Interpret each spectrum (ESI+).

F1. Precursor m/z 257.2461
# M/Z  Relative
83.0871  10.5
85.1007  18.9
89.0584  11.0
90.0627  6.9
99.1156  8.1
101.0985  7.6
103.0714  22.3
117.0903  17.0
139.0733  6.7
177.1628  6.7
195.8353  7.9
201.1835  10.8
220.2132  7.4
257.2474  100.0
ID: Ion formula probably C16H33O2+. Retention 326 s.

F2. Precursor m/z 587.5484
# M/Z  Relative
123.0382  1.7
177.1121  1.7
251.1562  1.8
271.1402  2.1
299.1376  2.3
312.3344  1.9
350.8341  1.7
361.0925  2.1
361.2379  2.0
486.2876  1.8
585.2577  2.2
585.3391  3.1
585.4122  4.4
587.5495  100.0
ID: Ion formula C36H72N2NaO2+; adduct and structure open. Another ion of the same compound would help confirm this. Retention 327 s.

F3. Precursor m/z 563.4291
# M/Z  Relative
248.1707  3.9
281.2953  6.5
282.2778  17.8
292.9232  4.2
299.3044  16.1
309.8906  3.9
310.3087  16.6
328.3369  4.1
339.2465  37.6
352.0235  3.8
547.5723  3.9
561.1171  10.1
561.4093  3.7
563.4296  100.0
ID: Ion formula probably C32H60NaO6+. A better scan would help confirm this. Retention 328 s.

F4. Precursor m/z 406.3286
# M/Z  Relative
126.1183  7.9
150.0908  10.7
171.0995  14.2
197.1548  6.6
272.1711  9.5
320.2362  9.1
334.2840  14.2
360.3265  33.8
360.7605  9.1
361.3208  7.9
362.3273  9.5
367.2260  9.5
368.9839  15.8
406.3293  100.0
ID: Ion formula probably C25H44NO3+. A better scan would help confirm this. Retention 328 s.

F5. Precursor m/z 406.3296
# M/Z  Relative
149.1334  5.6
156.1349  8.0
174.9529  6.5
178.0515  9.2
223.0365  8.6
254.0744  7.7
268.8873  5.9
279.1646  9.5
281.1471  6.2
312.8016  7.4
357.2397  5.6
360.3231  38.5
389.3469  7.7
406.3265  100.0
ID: Ion formula probably C25H44NO3+. A better scan would help confirm this. Retention 329 s.

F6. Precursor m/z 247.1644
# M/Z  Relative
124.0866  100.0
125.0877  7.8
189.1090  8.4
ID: Ion formula probably C12H19N6+. Retention 329 s.
Peak formulas, by exact mass: m/z 124.0866 C6H10N3+

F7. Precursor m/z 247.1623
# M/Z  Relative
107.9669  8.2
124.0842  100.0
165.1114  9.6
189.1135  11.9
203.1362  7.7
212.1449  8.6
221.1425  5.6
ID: Ion formula probably C11H23N2O4+. A better scan would help confirm this. Retention 338 s.

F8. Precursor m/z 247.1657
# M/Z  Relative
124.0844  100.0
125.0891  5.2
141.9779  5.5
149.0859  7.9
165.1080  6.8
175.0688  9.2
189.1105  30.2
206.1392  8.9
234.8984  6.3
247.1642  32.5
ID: Ion formula C12H19N6+; adduct and structure open. A better scan would help confirm this. Much of the strong signal is not assigned to this ion. Retention 339 s.

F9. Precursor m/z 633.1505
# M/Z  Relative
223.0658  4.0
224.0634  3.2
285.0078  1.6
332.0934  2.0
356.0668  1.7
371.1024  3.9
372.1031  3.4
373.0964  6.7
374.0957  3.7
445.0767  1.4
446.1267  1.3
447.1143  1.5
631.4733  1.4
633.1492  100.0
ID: Ion formula probably C27H30NaO16+. Another ion of the same compound would help confirm this. Retention 344 s.

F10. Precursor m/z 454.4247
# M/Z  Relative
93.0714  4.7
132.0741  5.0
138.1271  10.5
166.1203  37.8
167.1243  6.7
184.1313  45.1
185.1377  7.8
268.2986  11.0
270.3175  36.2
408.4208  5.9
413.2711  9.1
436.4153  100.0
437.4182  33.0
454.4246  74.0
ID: Tentatively 10-(octadecylamino)-10-oxodecanoic acid, CCCCCCCCCCCCCCCCCCNC(=O)CCCCCCCCC(=O)O or a related isomer (C28H55NO3, [M+H]+). Class: Fatty Acyls. Retention 353 s.
Peak formulas, by exact mass: m/z 454.4246 precursor | m/z 436.4153 C28H54NO2+ (loss of H2O) | m/z 408.4208 C27H54NO+ (loss of CH2O2) | m/z 270.3175 C18H40N+ | m/z 268.2986 C18H38N+ | m/z 184.1313 C10H18NO2+ | m/z 138.1271 C9H16N+ | m/z 93.0714 C7H9+
Chance of each structure for C28H55NO3 [M+H]+: 10-(octadecylamino)-10-oxodecanoic acid, CCCCCCCCCCCCCCCCCCNC(=O)CCCCCCCCC(=O)O: 0.63 | none of these: 0.37

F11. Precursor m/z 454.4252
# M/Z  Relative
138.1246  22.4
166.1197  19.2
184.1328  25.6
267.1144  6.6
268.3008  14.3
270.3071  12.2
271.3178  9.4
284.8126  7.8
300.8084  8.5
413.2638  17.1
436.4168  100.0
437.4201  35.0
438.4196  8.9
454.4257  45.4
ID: Ion formula probably C28H56NO3+. Retention 354 s.
Peak formulas, by exact mass: m/z 454.4257 precursor | m/z 436.4168 C28H54NO2+ (loss of H2O) | m/z 268.3008 C18H38N+ | m/z 184.1328 C10H18NO2+

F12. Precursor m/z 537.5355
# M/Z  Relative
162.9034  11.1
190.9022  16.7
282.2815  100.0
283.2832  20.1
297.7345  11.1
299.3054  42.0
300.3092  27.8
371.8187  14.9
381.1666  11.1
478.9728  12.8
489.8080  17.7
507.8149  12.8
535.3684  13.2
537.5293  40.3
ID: Ion formula probably C34H69N2O2+. Much of the strong signal is not assigned to this ion. Retention 358 s.

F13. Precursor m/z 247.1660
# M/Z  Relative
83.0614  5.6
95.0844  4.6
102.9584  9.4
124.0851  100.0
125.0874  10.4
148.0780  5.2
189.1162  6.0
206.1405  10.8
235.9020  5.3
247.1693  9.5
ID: Ion formula probably C12H19N6+. Retention 358 s.
Peak formulas, by exact mass: m/z 247.1693 precursor | m/z 206.1405 C10H16N5+ (loss of C2H3N) | m/z 124.0851 C6H10N3+ | m/z 95.0844 C7H11+ | m/z 83.0614 C4H7N2+

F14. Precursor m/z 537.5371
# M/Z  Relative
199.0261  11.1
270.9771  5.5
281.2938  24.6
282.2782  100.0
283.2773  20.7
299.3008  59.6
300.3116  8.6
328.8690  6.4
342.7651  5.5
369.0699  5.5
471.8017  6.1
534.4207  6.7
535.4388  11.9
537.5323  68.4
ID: Tentatively N-[2-(hexadecanoylamino)ethyl]hexadecanamide, CCCCCCCCCCCCCCCC(=O)NCCNC(=O)CCCCCCCCCCCCCCC or a related isomer (C34H68N2O2, [M+H]+). Retention 360 s.
Peak formulas, by exact mass: m/z 537.5323 precursor | m/z 283.2773 C17H35N2O+ | m/z 282.2782 C18H36NO+ | m/z 281.2938 C18H37N2+
Chance of each structure for C34H68N2O2 [M+H]+: N-[2-(hexadecanoylamino)ethyl]hexadecanamide, CCCCCCCCCCCCCCCC(=O)NCCNC(=O)CCCCCCCCCCCCCCC: 0.40 | 2-hexyl-N-[2-(2-hexyldecanoylamino)ethyl]decanamide, CCCCCCCCC(CCCCCC)C(=O)NCCNC(=O)C(CCCCCC)CCCCCCCC: 0.04 | none of these: 0.56

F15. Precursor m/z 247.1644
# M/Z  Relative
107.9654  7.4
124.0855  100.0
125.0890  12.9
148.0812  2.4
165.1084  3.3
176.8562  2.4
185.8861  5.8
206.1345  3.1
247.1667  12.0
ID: Ion formula probably C12H19N6+. A better scan would help confirm this. Retention 361 s.
Peak formulas, by exact mass: m/z 247.1667 precursor | m/z 124.0855 C6H10N3+

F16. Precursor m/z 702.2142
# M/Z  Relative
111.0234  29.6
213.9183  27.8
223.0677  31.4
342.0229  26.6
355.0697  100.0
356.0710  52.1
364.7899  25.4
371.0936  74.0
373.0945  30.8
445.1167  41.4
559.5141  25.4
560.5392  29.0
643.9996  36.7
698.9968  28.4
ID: Likely siloxane background ion. A better scan would help confirm this. Retention 364 s.

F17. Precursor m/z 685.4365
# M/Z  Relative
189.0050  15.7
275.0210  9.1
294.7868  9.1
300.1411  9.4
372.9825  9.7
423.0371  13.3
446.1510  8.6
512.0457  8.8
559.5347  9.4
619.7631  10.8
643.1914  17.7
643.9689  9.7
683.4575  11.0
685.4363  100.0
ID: Ion formula C42H63NaO4P+; adduct and structure open. Another ion of the same compound would help confirm this. Retention 376 s.

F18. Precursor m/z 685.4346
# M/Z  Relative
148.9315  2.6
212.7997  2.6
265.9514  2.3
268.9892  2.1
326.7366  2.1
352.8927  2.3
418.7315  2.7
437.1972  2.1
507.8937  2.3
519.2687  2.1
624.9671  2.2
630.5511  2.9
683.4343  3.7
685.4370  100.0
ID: Ion formula C42H63NaO4P+; adduct and structure open. Another ion of the same compound would help confirm this. Retention 378 s.

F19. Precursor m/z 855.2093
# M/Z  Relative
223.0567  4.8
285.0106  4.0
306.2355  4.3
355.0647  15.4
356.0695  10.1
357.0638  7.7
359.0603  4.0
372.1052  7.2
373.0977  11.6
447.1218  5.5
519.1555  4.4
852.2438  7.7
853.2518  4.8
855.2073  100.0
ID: Ion formula probably C42H40NaO18+. Retention 408 s.
Peak formulas, by exact mass: m/z 855.2073 precursor | m/z 285.0106 C7H9O12+

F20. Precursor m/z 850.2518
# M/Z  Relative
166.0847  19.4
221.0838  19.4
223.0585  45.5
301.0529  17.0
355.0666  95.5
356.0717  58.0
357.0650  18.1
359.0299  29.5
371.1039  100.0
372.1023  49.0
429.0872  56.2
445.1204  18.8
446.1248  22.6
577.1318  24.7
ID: Likely siloxane background ion. A better scan would help confirm this. Retention 409 s.

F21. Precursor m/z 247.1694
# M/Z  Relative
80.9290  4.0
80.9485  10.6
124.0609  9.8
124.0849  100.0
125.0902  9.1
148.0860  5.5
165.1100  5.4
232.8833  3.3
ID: Ion formula probably C12H19N6+. A better scan would help confirm this. Much of the strong signal is not assigned to this ion. Retention 413 s.

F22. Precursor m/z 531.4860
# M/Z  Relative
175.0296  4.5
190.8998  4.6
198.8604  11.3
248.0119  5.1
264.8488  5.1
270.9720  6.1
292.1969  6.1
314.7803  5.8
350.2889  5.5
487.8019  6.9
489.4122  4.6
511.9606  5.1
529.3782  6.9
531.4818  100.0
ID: Ion formula C32H64N2NaO2+; adduct and structure open. Another ion of the same compound would help confirm this. Retention 423 s.

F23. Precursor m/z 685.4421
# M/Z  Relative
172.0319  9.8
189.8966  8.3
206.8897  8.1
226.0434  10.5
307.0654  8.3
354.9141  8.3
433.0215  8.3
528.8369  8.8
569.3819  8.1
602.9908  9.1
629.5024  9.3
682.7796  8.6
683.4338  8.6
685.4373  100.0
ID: Likely siloxane background ion. A better scan would help confirm this. Retention 433 s.

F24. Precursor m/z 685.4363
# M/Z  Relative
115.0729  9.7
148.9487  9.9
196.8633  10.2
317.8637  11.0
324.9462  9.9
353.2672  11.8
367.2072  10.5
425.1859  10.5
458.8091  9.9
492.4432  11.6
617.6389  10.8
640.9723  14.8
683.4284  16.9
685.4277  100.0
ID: Likely siloxane background ion. A better scan would help confirm this. Retention 436 s.

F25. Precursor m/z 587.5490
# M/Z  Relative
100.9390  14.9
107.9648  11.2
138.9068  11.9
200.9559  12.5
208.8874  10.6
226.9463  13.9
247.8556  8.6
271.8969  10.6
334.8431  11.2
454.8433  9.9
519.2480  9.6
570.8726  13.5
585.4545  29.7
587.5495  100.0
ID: Ion formula C36H72N2NaO2+; adduct and structure open. Another ion of the same compound would help confirm this. Retention 444 s.

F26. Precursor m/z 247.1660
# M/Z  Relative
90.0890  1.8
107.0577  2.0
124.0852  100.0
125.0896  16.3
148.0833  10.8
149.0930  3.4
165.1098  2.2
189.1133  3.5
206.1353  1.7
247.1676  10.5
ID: Ion formula probably C12H19N6+. Retention 445 s.
Peak formulas, by exact mass: m/z 247.1676 precursor | m/z 124.0852 C6H10N3+

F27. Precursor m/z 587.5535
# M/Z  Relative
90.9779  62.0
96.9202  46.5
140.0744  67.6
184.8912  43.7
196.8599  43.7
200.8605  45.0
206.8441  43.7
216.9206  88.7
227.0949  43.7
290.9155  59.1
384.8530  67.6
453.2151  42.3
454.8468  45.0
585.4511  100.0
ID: Ion formula C36H72N2NaO2+; adduct and structure open. Another ion of the same compound would help confirm this. Retention 445 s.

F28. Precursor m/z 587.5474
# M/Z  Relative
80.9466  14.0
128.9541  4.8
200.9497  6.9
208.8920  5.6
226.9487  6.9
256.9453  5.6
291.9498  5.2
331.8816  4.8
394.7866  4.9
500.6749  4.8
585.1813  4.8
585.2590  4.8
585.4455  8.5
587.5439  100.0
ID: Ion formula probably C36H72N2NaO2+. Another ion of the same compound would help confirm this. Retention 446 s.

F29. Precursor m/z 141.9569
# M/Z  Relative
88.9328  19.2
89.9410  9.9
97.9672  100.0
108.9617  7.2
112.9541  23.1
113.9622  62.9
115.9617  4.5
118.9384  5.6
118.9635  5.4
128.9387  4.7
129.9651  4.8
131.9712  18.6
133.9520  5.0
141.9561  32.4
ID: Likely inorganic or metal-containing ion. Retention 455 s.

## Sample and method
Organism or sample type: Homo sapiens
Acquired on: maXis
Study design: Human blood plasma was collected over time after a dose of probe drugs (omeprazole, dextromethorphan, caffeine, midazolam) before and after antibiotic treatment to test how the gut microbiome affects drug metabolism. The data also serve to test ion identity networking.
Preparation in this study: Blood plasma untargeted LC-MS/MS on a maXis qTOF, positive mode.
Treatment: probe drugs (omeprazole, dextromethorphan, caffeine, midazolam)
Time: 120 min after dosing
Clinical group: before antibiotics
Method: LC-MS/MS positive mode maXis
Material: blood plasma
Study: INN - Drug Metabolism Blood
